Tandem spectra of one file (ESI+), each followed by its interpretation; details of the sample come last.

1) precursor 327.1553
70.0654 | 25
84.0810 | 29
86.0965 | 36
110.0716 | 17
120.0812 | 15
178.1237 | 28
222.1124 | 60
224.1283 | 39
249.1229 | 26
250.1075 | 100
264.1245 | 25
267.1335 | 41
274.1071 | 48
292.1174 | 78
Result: Ion formula probably C15H23N2O6+. (p = 0.52). Observed at 2.8 min.
Peaks:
  292.1174 = C15H18NO5+ (loss of H2O + NH3)
  274.1071 = C15H16NO4+ (loss of 2 H2O + NH3)
  267.1335 = C13H19N2O4+ (loss of C2H4O2)
  264.1245 = C14H18NO4+ (loss of CH5NO2)
  250.1075 = C13H16NO4+ (loss of C2H7NO2)
  249.1229 = C13H17N2O3+ (loss of C2H6O3)
  224.1283 = C12H18NO3+ (loss of C3H5NO3)
  222.1124 = C12H16NO3+ (loss of C3H7NO3)
  178.1237 = C11H16NO+ (loss of C4H7NO5)
  120.0812 = C8H10N+
  86.0965 = C5H12N+
  84.0810 = C5H10N+
  70.0654 = C4H8N+

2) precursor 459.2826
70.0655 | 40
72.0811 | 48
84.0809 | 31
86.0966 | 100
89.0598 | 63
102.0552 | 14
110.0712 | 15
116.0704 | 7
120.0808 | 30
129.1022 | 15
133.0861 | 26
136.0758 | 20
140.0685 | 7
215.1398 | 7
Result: Ion C21H39N4O7+, likely [M+H]+ of C21H38N4O7; structure open. This scan alone may not settle the call. (p = 0.89). Observed at 2.8 min.
Peaks:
  215.1398 = C10H19N2O3+
  136.0758 = C8H10NO+
  133.0861 = C6H13O3+
  129.1022 = C6H13N2O+
  120.0808 = C8H10N+
  116.0704 = C5H10NO2+
  110.0712 = C5H8N3+
  102.0552 = C4H8NO2+
  89.0598 = C4H9O2+
  86.0966 = C5H12N+
  84.0809 = C5H10N+
  72.0811 = C4H10N+
  70.0655 = C4H8N+

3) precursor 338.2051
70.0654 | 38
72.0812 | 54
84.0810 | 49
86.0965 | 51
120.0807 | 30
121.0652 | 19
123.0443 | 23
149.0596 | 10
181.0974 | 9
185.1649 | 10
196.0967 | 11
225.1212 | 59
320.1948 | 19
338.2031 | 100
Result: Formula candidates: C15H29N3NaO4+ 0.11. Mass differences fit H2O to 320.1948. Fragments with one fitting formula: 123.0443 C7H7O2+, 121.0652 C8H9O+, 120.0807 C8H10N+, 86.0965 C5H12N+, 84.0810 C5H10N+, 72.0812 C4H10N+, 70.0654 C4H8N+. Observed at 2.8 min.

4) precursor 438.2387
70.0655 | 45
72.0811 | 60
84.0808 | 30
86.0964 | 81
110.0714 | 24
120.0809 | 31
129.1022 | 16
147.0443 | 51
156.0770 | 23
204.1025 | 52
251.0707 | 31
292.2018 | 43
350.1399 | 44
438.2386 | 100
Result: Tentatively Dicoumaroyl Spermidine, O=C(C=Cc1ccc(O)cc1)NCCCCNCCCNC(=O)C=Cc1ccc(O)cc1 (C25H31N3O4, [M+H]+). This scan alone may not settle the call. (p = 0.61). Observed at 2.9 min.
Ranked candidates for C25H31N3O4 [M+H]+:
  0.61 Dicoumaroyl Spermidine, O=C(C=Cc1ccc(O)cc1)NCCCCNCCCNC(=O)C=Cc1ccc(O)cc1
  0.04 O=C1CC(c2ccc(O)cc2)NCCCN(C(=O)C=Cc2ccc(O)cc2)CCCCN1
  0.35 other
Peaks:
  438.2386 = C25H32N3O4+ (precursor)
  350.1399 = C21H20NO4+ (loss of C4H12N2)
  292.2018 = C16H26N3O2+ (loss of C9H6O2)
  251.0707 = C16H11O3+ (loss of C9H21N3O)
  204.1025 = C12H14NO2+
  156.0770 = C6H10N3O2+
  147.0443 = C9H7O2+
  129.1022 = C6H13N2O+
  120.0809 = C8H10N+
  110.0714 = C5H8N3+
  86.0964 = C5H12N+
  84.0808 = C5H10N+
  72.0811 = C4H10N+
  70.0655 = C4H8N+

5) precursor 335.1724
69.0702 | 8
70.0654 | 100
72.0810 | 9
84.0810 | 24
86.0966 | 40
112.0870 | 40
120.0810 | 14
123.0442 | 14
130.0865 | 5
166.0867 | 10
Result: Ion formula probably C16H23N4O4+. (p = 0.66). Observed at 2.8 min.
Peaks:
  166.0867 = C9H12NO2+ (loss of C7H11N3O2)
  130.0865 = C6H12NO2+
  123.0442 = C7H7O2+
  120.0810 = C8H10N+
  112.0870 = C5H10N3+
  86.0966 = C5H12N+
  84.0810 = C5H10N+
  72.0810 = C4H10N+
  70.0654 = C4H8N+
  69.0702 = C5H9+

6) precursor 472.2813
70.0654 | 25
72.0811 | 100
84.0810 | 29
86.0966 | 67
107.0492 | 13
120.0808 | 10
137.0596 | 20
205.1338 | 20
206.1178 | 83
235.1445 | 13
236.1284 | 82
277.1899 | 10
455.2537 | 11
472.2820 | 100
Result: Ion C26H38N3O5+, likely [M+H]+ of C26H37N3O5; structure open. Likely class: Phenols. This scan alone may not settle the call. (p = 0.87). Observed at 2.8 min.
Ranked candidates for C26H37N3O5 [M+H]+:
  0.10 COc1cc(CCC(=O)NCCCN(CCCCN)C(=O)CCc2ccc(O)cc2)ccc1O (in silico)
  0.04 COc1cc(CCC(=O)N(CCCCN)CCCNC(=O)CCc2ccc(O)cc2)ccc1O (in silico)
  0.86 other
Peaks:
  472.2820 = C26H38N3O5+ (precursor)
  455.2537 = C26H35N2O5+ (loss of NH3)
  277.1899 = C16H25N2O2+ (loss of C10H13NO3)
  236.1284 = C13H18NO3+
  235.1445 = C13H19N2O2+
  206.1178 = C12H16NO2+
  205.1338 = C12H17N2O+
  137.0596 = C8H9O2+
  120.0808 = C8H10N+
  107.0492 = C7H7O+
  86.0966 = C5H12N+
  84.0810 = C5H10N+
  72.0811 = C4H10N+
  70.0654 = C4H8N+

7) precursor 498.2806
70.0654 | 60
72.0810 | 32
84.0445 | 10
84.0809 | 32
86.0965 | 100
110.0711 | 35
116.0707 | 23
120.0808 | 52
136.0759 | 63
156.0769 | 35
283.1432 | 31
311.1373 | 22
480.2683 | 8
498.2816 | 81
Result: Formula candidates: C24H40N3O8+ 0.57. If right, neutral C24H39N3O8, [M+H]+. Under C24H40N3O8+: main product ions: 480.2683 C24H38N3O7+, 156.0769 C6H10N3O2+, 136.0759 C8H10NO+, 120.0808 C8H10N+, 116.0707 C5H10NO2+, 110.0711 C5H8N3+, 86.0965 C5H12N+, 84.0809 C5H10N+, 84.0445 C4H6NO+, 72.0810 C4H10N+, 70.0654 C4H8N+. Observed at 2.9 min.

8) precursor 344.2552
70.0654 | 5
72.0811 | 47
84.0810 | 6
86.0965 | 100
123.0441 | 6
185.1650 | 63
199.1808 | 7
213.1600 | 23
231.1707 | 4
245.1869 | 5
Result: Tentatively Val-Leu-Ile, CCC(C)C(NC(=O)C(CC(C)C)NC(=O)C(N)C(C)C)C(=O)O or a related isomer (C17H33N3O4, [M+H]+). Likely class: Polypeptides. (p = 0.52). Observed at 2.9 min.
Ranked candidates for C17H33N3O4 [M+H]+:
  0.06 Val-Ile-Ile, CCC(C)C(NC(=O)C(NC(=O)C(N)C(C)C)C(C)CC)C(=O)O
  0.04 Val-Ile-Leu, CCC(C)C(NC(=O)C(N)C(C)C)C(=O)NC(CC(C)C)C(=O)O
  0.03 Val-Leu-Ile, CCC(C)C(NC(=O)C(CC(C)C)NC(=O)C(N)C(C)C)C(=O)O
  0.87 other
Peaks:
  245.1869 = C12H25N2O3+ (loss of C5H9NO)
  231.1707 = C11H23N2O3+ (loss of C6H11NO)
  213.1600 = C11H21N2O2+ (loss of C6H13NO2)
  199.1808 = C11H23N2O+ (loss of C6H11NO3)
  185.1650 = C10H21N2O+ (loss of C7H13NO3)
  123.0441 = C7H7O2+
  86.0965 = C5H12N+
  84.0810 = C5H10N+
  72.0811 = C4H10N+
  70.0654 = C4H8N+

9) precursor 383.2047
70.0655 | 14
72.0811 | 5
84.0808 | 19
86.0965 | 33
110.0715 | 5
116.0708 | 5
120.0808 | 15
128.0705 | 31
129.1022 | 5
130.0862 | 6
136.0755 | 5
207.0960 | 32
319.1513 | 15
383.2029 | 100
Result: Fragments with one fitting formula: 120.0808 C8H10N+, 116.0708 C5H10NO2+, 86.0965 C5H12N+, 84.0808 C5H10N+, 72.0811 C4H10N+, 70.0655 C4H8N+. Observed at 2.9 min.

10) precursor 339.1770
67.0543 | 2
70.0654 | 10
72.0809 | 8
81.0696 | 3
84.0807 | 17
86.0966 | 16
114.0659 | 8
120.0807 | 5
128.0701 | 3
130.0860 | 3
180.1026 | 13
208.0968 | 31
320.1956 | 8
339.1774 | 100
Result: Formula candidates: C14H23N6O4+ 0.27. Fragments with one fitting formula: 120.0807 C8H10N+, 114.0659 C4H8N3O+, 86.0966 C5H12N+, 84.0807 C5H10N+, 81.0696 C6H9+, 72.0809 C4H10N+, 70.0654 C4H8N+, 67.0543 C5H7+. Observed at 2.9 min.

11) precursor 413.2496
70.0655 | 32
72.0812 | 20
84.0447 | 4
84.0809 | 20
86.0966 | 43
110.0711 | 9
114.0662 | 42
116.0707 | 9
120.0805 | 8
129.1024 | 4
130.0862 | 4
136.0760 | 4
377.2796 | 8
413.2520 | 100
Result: Ion formula probably C17H37N2O9+. This ion alone may not settle the call. (p = 0.54). Observed at 2.9 min.
Peaks:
  413.2520 = C17H37N2O9+ (precursor)
  136.0760 = C8H10NO+
  130.0862 = C6H12NO2+
  129.1024 = C6H13N2O+
  120.0805 = C8H10N+
  86.0966 = C5H12N+
  84.0809 = C5H10N+
  84.0447 = C4H6NO+
  72.0812 = C4H10N+
  70.0655 = C4H8N+

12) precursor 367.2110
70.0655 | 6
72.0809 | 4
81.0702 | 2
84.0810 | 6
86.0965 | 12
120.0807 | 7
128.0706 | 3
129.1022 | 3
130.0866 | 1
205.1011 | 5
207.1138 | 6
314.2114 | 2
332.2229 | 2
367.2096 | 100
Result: Fragments with one fitting formula: 130.0866 C6H12NO2+, 128.0706 C6H10NO2+, 120.0807 C8H10N+, 86.0965 C5H12N+, 84.0810 C5H10N+, 81.0702 C6H9+, 72.0809 C4H10N+, 70.0655 C4H8N+. Observed at 2.9 min.

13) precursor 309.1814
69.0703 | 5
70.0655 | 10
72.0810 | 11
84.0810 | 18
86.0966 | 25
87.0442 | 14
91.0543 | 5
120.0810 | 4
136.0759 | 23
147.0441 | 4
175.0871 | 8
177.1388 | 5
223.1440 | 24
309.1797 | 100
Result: Ion C16H25N2O4+, likely [M+H]+ of C16H24N2O4; structure open. Likely class: Carboxylic acids and derivatives. (p = 0.78). Observed at 2.8 min.
Peaks:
  309.1797 = C16H25N2O4+ (precursor)
  223.1440 = C12H19N2O2+ (loss of C4H6O2)
  177.1388 = C11H17N2+ (loss of C5H8O4)
  175.0871 = C10H11N2O+ (loss of C6H14O3)
  147.0441 = C9H7O2+ (loss of C7H18N2O2)
  136.0759 = C8H10NO+ (loss of C8H15NO3)
  120.0810 = C8H10N+ (loss of C8H15NO4)
  91.0543 = C7H7+
  87.0442 = C4H7O2+
  86.0966 = C5H12N+
  84.0810 = C5H10N+
  72.0810 = C4H10N+
  70.0655 = C4H8N+
  69.0703 = C5H9+

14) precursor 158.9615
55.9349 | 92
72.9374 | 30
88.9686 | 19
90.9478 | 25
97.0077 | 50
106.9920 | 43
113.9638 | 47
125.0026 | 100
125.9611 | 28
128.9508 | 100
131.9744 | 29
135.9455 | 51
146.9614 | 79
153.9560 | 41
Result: Reads as inorganic or metal-containing ion. (p = 0.80). Observed at 2.9 min.

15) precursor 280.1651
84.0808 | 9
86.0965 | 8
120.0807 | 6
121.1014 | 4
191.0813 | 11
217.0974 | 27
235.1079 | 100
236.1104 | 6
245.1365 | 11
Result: Ion formula probably C14H22N3O3+. (p = 0.66). Observed at 2.9 min.
Peaks:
  235.1079 = C12H15N2O3+ (loss of C2H7N)
  217.0974 = C12H13N2O2+ (loss of C2H9NO)
  191.0813 = C10H11N2O2+ (loss of C4H11NO)
  121.1014 = C9H13+ (loss of C5H9N3O3)
  120.0807 = C8H10N+ (loss of C6H12N2O3)
  86.0965 = C5H12N+ (loss of C9H10N2O3)
  84.0808 = C5H10N+ (loss of C9H12N2O3)
